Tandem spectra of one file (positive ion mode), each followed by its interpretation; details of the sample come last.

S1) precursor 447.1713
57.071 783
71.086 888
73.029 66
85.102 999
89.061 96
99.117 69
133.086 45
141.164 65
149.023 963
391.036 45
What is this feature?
By mass alone: 89.061 C4H9O2+, 85.102 C6H13+, 71.086 C5H11+. RT 30.4 min.

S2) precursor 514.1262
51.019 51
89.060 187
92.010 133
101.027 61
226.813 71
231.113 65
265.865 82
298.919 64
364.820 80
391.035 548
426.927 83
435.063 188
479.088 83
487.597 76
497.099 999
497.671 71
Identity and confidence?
By mass alone: 89.060 C4H9O2+. Often a marker: 89.060 (polyethylene glycol unit); isomers are possible. Tentative formulas, best first: C27H20N3O8+ (45% of fragment height). RT 30.5 min.

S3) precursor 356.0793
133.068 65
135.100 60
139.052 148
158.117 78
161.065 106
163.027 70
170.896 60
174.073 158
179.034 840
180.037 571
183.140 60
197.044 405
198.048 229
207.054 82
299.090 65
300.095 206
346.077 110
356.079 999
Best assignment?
Unassigned. RT 30.6 min.

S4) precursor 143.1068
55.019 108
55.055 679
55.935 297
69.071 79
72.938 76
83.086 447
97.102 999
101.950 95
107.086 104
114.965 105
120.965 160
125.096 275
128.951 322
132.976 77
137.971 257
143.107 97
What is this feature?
Neutral losses: H2O to 125.096, 2 H2O to 107.086, CH2O2 to 97.102, C2H4O2 to 83.086. Best ion formula, uncertain: C8H15O2+. This spectrum alone may not be enough to confirm it. RT 31.1 min.
Possible structures for C8H14O2 [M+H]+ (probability): gamma-Octanolactone, CCCCC1CCC(=O)O1: 0.37; CCCC1CCCC(=O)O1: 0.12; none of these: 0.51

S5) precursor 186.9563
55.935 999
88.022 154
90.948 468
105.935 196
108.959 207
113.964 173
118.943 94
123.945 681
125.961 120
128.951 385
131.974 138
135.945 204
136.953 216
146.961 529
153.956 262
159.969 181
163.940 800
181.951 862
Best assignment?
Likely inorganic or metal-containing ion. RT 31.2 min.

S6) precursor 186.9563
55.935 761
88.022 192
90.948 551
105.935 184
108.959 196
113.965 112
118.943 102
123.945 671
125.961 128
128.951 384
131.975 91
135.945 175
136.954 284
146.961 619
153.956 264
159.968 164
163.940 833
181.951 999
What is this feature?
Likely inorganic or metal-containing ion. RT 31.6 min.

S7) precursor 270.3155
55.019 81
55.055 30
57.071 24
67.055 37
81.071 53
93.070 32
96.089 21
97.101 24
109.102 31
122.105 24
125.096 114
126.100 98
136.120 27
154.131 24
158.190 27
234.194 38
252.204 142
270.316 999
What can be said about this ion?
Fragment formulas: 158.190 C10H24N+, 97.101 C7H13+, 55.055 C4H7+. Best ion formula, uncertain: C18H40N+. RT 31.8 min.

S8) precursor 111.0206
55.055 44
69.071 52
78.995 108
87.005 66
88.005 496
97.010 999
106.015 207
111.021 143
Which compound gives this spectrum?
Neutral losses: CH4O to 78.995. RT 32.9 min.

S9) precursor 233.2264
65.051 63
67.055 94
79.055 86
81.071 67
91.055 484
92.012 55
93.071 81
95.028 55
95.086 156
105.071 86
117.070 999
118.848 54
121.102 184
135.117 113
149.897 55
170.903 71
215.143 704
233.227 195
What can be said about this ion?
Ion formula C17H29+; adduct and structure open. A better scan would help confirm this. RT 33.1 min.

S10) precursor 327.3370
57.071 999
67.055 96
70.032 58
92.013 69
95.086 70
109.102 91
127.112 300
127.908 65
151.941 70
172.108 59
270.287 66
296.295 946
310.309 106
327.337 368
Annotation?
Fragments: 127.112 C8H15O+, 109.102 C8H13+, 67.055 C5H7+, 57.071 C4H9+. Likely formula C20H42N2O ([M+H]+, ion C20H43N2O+). RT 33.8 min.
Possible structures for C20H42N2O [M+H]+ (probability): N-(12-aminododecyl)octanamide, CCCCCCCC(=O)NCCCCCCCCCCCCN: 0.07; N-[3-(methylamino)propyl]hexadecanamide, CCCCCCCCCCCCCCCC(=O)NCCCNC: 0.07; none of these: 0.86

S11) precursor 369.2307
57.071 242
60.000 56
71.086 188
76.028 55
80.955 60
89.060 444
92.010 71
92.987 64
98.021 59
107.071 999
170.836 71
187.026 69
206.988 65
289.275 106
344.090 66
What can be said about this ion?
Neutral losses: SO3 to 289.275. Main product ions: 107.071 C4H11O3+, 89.060 C4H9O2+, 71.086 C5H11+, 57.071 C4H9+. [M+H]+ of C17H36O6S; a weak lead is 2-(2-tridecoxyethoxy)ethyl hydrogen sulfate, CCCCCCCCCCCCCOCCOCCOS(=O)(=O)O or something close to it. Class: Organic sulfuric acids and derivatives. RT 33.8 min.
Possible structures for C17H36O6S [M+H]+ (probability): 2-(2-tridecoxyethoxy)ethyl hydrogen sulfate, CCCCCCCCCCCCCOCCOCCOS(=O)(=O)O: 0.62; none of these: 0.38

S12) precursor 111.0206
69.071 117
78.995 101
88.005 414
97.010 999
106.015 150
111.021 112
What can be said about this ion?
Neutral losses: CH4O to 78.995. RT 34.5 min.

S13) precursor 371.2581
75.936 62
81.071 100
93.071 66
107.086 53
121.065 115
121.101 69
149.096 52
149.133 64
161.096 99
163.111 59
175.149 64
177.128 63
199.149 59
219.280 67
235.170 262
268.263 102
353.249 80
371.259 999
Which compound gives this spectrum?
Neutral losses: H2O to 353.249. Fragments: 235.170 C15H23O2+, 121.065 C8H9O+. [M+H]+ of C24H34O3; a weak lead is CC(CCC(=O)O)C1CCC2C3=CC=C4CC(=O)CCC4(C)C3CCC21C or something close to it. Class: Steroids and steroid derivatives. RT 34.8 min.
Possible structures (probability): CC(CCC(=O)O)C1CCC2C3=CC=C4CC(=O)CCC4(C)C3CCC21C as [M+H]+: 0.39; 3,6-Diketocholanic acid, CC(CCC(=O)O)C1CCC2C3CC(=O)C4CC(=O)CCC4(C)C3CCC12C as [M+H-H2O]+: 0.09; 3beta-Hydroxy-7-oxochol-5-en-24-oic Acid, CC(CCC(=O)O)C1CCC2C3C(=O)C=C4CC(O)CCC4(C)C3CCC12C as [M+H-H2O]+: 0.04; CC(CCC(=O)O)C1CCC2C3C(=O)C=C4C=CCCC4(C)C3CCC12C as [M+H]+ (in silico): 0.03; none of these: 0.45

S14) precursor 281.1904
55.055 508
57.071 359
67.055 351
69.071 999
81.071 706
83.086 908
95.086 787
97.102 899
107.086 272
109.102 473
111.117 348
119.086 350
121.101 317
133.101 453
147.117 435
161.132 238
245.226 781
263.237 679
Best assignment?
By mass alone: 97.102 C7H13+, 95.086 C7H11+, 83.086 C6H11+. RT 34.8 min.

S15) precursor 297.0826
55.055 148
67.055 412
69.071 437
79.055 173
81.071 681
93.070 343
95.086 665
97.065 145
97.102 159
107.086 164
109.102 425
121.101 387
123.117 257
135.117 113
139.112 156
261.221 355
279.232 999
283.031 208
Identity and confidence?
By mass alone: 95.086 C7H11+, 93.070 C7H9+, 81.071 C6H9+. RT 35.3 min.

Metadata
Acquired on: Q Exactive
This injection: material: sewage sludge; method: iterative inclusion list acquisition
Project: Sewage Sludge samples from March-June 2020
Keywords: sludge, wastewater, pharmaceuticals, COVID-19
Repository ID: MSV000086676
